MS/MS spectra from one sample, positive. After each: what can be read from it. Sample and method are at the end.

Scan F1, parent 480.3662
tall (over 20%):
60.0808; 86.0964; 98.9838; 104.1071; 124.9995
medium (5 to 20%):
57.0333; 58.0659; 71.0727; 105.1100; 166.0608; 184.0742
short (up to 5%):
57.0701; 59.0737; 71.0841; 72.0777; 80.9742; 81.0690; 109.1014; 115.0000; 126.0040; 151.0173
Low-mass fragments fit 104.1071 C5H14NO+, 86.0964 C5H12N+, 60.0808 C3H10N+, 58.0659 C3H8N+, 57.0333 C3H5O+. Often a marker: 104.1071 (choline); isomers are possible. No confident formula. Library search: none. Observed at 3.4 min.

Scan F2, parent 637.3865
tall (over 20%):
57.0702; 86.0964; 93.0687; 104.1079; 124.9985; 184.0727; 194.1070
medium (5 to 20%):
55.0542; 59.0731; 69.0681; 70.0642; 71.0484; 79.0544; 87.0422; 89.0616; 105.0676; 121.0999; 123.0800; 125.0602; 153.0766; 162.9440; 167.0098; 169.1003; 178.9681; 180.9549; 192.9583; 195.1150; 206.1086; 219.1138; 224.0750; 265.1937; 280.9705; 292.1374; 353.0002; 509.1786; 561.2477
Low-mass fragments fit 169.1003 C13H13+, 125.0602 C7H9O2+, 86.0964 C5H12N+, 79.0544 C6H7+, 70.0642 C4H8N+, 57.0702 C4H9+, 55.0542 C4H7+. Often a marker: 70.0642 (proline immonium); isomers are possible. No confident formula. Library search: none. Observed at 4.1 min.

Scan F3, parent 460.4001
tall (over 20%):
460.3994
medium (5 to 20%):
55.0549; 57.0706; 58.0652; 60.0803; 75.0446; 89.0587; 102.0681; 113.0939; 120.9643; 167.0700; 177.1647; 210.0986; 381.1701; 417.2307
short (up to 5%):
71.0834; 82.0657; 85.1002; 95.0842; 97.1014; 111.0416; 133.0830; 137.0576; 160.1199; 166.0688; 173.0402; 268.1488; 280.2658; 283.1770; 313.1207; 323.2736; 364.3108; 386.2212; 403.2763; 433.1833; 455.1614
Low-mass fragments fit 97.1014 C7H13+, 85.1002 C6H13+, 82.0657 C5H8N+, 75.0446 C3H7O2+, 60.0803 C3H10N+, 58.0652 C3H8N+, 57.0706 C4H9+, 55.0549 C4H7+. No confident formula. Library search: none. Observed at 4.2 min.

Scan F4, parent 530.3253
tall (over 20%):
62.0597 [C2H8NO+]; 104.1067 [C5H14NO+]; 389.3050 [C25H41O3+]; 390.3095; 473.2635 [C24H42O7P+ (loss of C3H7N)]
medium (5 to 20%):
67.0540 [C5H7+]; 86.0965 [C5H12N+]; 111.0799 [C7H11O+]; 121.1020 [C9H13+]; 131.0863 [C10H11+]; 134.1039; 146.9819; 216.0640 [C5H15NO6P+]; 297.2542; 358.3122 [C24H40NO+]; 391.3124; 469.2049; 469.2694 [C25H42O6P+ (loss of C2H7NO)]; 470.2054; 471.2843 [C25H44O6P+ (loss of C2H5NO)]; 472.2834 [C24H43NO6P+ (loss of C3H6O)]; 474.2708; 530.3214 [precursor]
short (up to 5%):
72.0812 [C4H10N+]; 83.0496; 87.0990; 97.0631; 113.0950 [C7H13O+]; 133.1017; 138.1374; 184.0719; 192.1479; 207.9955; 215.1810; 315.2650; 512.3144 [C27H47NO6P+ (loss of H2O)]
A weak lead: LPE 22:4, C27H48NO7P, [M+H]+. Observed at 3.3 min.

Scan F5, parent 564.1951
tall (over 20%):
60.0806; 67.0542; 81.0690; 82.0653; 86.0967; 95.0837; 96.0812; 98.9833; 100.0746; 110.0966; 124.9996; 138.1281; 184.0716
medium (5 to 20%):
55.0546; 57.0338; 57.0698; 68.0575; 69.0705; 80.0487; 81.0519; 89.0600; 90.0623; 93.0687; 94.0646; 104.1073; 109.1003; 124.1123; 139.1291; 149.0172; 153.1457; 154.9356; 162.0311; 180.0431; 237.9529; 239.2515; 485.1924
Low-mass fragments fit 138.1281 C9H16N+, 124.1123 C8H14N+, 110.0966 C7H12N+, 109.1003 C8H13+, 104.1073 C5H14NO+, 96.0812 C6H10N+, 94.0646 C6H8N+, 89.0600 C4H9O2+, 86.0967 C5H12N+, 82.0653 C5H8N+, 81.0690 C6H9+, 80.0487 C5H6N+, 69.0705 C5H9+, 67.0542 C5H7+, 60.0806 C3H10N+, 57.0698 C4H9+, 57.0338 C3H5O+, 55.0546 C4H7+. Often a marker: 89.0600 (polyethylene glycol unit); isomers are possible. Formula candidates: C27H31N3NaO9+ (score 0.09, explains 84%). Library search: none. Observed at 3.7 min.

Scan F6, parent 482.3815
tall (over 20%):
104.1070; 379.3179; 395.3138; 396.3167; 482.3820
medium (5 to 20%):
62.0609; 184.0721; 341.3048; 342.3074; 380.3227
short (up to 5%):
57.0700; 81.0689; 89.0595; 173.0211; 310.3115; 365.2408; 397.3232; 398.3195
Low-mass fragments fit 104.1070 C5H14NO+, 62.0609 C2H8NO+. Often a marker: 104.1070 (choline); isomers are possible. No confident formula. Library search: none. Observed at 4.1 min.

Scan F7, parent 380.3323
tall (over 20%):
252.1745 [C18H22N+]; 266.1902 [C19H24N+]; 280.2053 [C20H26N+]; 380.3309 [precursor]
medium (5 to 20%):
253.1778; 267.1941; 281.2081; 294.2206 [C21H28N+ (loss of C6H14)]; 308.2367 [C22H30N+ (loss of C5H12)]; 309.2407; 310.2500
short (up to 5%):
91.0541 [C7H7+]; 120.0800; 177.1501; 182.0965; 190.1566; 196.1126 [C14H14N+]; 210.1288; 222.1262; 224.1415; 239.1651; 251.1664; 254.1883; 296.2363; 311.2545; 323.2583; 324.2664
Best ion formula, uncertain: C27H42N+. Observed at 3.7 min.

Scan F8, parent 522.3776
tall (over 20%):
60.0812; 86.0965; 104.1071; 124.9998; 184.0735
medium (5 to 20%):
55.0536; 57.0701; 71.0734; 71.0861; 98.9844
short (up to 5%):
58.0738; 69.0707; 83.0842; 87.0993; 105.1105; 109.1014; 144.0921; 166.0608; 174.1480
Low-mass fragments fit 104.1071 C5H14NO+, 86.0965 C5H12N+, 71.0861 C5H11+, 60.0812 C3H10N+, 57.0701 C4H9+, 55.0536 C4H7+. Often a marker: 104.1071 (choline); isomers are possible. No confident formula. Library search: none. Observed at 4.1 min.

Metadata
Organism: Tunicata
MS platform: 6545 Q-TOF LC/MS
Preparation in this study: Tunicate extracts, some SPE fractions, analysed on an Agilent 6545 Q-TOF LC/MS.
Run details: method: Agilent 6545 Q-TOF LC/MS; material: tunicate
Title: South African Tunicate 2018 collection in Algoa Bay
